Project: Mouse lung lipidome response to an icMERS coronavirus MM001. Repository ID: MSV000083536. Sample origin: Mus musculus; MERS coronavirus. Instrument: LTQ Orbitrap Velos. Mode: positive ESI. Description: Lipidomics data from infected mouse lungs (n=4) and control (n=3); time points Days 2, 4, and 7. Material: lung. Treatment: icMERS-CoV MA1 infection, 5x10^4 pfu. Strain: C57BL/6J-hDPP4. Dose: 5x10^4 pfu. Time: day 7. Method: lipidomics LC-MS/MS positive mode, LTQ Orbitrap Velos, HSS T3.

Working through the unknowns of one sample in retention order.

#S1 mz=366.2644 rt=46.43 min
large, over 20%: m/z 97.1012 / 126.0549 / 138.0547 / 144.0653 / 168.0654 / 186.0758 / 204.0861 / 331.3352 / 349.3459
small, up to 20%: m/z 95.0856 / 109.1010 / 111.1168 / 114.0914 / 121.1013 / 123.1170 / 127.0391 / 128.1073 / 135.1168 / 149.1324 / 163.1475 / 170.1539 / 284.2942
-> Small ions: 163.1475 C12H19+, 149.1324 C11H17+, 144.0653 C6H10NO3+, 135.1168 C10H15+, 128.1073 C7H14NO+, 123.1170 C9H15+, 121.1013 C9H13+, 111.1168 C8H15+, 109.1010 C8H13+, 97.1012 C7H13+, 95.0856 C7H11+. No formula scored well. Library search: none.

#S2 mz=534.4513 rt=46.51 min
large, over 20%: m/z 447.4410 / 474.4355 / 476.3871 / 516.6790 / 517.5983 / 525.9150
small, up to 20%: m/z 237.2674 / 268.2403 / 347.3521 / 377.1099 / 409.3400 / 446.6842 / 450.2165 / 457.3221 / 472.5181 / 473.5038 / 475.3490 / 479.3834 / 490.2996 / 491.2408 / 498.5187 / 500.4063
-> Tentative composition C33H60NO4+. Much of the strong signal is not assigned to this ion.

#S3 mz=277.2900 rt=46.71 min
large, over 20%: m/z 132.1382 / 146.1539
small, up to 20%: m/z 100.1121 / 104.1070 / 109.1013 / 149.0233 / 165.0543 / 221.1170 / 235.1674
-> No formula scored well. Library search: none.

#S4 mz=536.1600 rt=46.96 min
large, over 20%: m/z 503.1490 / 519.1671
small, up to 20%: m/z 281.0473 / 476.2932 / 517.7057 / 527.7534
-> Reads as siloxane background ion. This scan alone may not settle the call. (p = 0.93)

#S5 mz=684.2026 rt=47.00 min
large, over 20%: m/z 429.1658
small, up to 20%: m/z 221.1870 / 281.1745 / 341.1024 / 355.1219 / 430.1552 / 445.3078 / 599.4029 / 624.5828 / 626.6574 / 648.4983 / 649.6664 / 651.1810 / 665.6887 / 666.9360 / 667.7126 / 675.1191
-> Reads as siloxane background ion. This scan alone may not settle the call. (p = 0.93)

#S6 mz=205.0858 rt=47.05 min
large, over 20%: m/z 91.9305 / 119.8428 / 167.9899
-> Tentative composition C12H13O3+.

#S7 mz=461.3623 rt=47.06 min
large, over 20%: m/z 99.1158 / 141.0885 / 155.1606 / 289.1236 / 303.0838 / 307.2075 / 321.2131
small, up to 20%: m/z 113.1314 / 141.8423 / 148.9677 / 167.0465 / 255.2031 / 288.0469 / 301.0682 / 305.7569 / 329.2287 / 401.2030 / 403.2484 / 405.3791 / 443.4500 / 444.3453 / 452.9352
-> Tentative composition C29H49O4+. This scan alone may not settle the call. Much of the strong signal is not assigned to this ion.

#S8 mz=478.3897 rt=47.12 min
large, over 20%: m/z 433.3914 [C28H51NO2+•] / 460.3684 / 461.3427
small, up to 20%: m/z 111.1527 / 123.0584 / 171.1366 / 237.1595 / 307.0896 / 336.3868 / 371.2518 / 380.9146 / 391.3549 [C26H47O2+ (loss of C3H5NO2)] / 418.0549 / 419.3241 / 420.4441 / 421.1521 / 435.2212 / 443.1211 / 444.4888 / 447.2272 / 469.2747 / 472.7821
-> Tentative composition C29H52NO4+. (p = 0.68).
Possible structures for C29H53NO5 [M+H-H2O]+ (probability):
- 30% Orlistat, CCCCCCCCCCCC(CC1OC(=O)C1CCCCCC)OC(=O)C(CC(C)C)NC=O
- 70% other
